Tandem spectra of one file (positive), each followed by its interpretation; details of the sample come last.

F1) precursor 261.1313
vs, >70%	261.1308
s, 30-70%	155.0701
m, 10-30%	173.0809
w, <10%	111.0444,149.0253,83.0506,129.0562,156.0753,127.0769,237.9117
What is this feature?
Probably not a sample metabolite as such: magnesium adduct ion, MgC12H19N3O2+. Observed at 1.1 min.

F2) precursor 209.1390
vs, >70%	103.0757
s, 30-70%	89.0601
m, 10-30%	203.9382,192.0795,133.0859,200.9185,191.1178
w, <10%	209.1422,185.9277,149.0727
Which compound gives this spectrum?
[M+H]+ of C9H20O5, probably COCCOCCOCCOCCO. Likely class: Organooxygen compounds. Observed at 1.1 min.
Fragment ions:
  89.0601: C4H9O2+
  103.0757: C5H11O2+ (piece *CCOCCOC)
Structure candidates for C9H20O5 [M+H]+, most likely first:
  COCCOCCOCCOCCO, p=0.74
  other, p=0.26

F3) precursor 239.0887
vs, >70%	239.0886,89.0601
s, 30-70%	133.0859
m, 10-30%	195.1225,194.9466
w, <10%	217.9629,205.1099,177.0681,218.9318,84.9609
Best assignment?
[M+Na]+ of C10H16O5, probably Lactone G (AA-DEG), O=C1CCCCC(=O)OCCOCCO1. Another ion of the same compound would help confirm this. Observed at 1.1 min.
Fragment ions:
  89.0601: C4H9O2+
  239.0886: precursor

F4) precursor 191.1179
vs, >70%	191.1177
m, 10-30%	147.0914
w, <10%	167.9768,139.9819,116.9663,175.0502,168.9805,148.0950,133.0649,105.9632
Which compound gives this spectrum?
Tentative composition C11H15N2O+. A better scan would help confirm this. Observed at 1.1 min.

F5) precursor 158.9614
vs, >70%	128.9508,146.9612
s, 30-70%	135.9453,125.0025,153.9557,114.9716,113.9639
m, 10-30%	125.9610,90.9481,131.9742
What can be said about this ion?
Likely inorganic or metal-containing ion. Observed at 1.1 min.

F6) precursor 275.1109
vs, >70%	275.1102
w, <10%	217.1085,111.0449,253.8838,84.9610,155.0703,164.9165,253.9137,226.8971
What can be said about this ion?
Ranked ion formulas (unconfirmed): C12H19O7+ 0.10. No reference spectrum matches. Observed at 1.1 min.

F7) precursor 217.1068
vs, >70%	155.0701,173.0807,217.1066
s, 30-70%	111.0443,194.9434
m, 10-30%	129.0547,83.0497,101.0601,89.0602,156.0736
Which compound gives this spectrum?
Tentative composition C10H17O5+. Possibly formed in the source. Observed at 1.1 min.
Fragment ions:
  83.0497: C5H7O+
  89.0602: C4H9O2+
  101.0601: C5H9O2+
  111.0443: C6H7O2+
  129.0547: C6H9O3+ (loss of C4H8O2)
  173.0807: C8H13O4+ (loss of C2H4O)
  217.1066: precursor

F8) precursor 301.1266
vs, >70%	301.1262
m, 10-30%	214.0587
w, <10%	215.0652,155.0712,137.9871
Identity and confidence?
C13H18N4NaO3+; most likely C13H18N4O3 as [M+Na]+. No structure assigned. Another ion of the same compound would help confirm this. Observed at 1.1 min.
Fragment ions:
  214.0587: C9H9N3NaO2+ (loss of C4H9NO)
  301.1262: precursor

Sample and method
Sample origin: Homo sapiens
Acquired on: Q Exactive
Preparation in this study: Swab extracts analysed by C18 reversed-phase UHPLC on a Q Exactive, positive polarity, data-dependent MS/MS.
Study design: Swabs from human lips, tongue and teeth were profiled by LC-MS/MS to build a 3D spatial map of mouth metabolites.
Method: C18 RP-UHPLC, Q Exactive, positive mode
Material: mouth swab
Title: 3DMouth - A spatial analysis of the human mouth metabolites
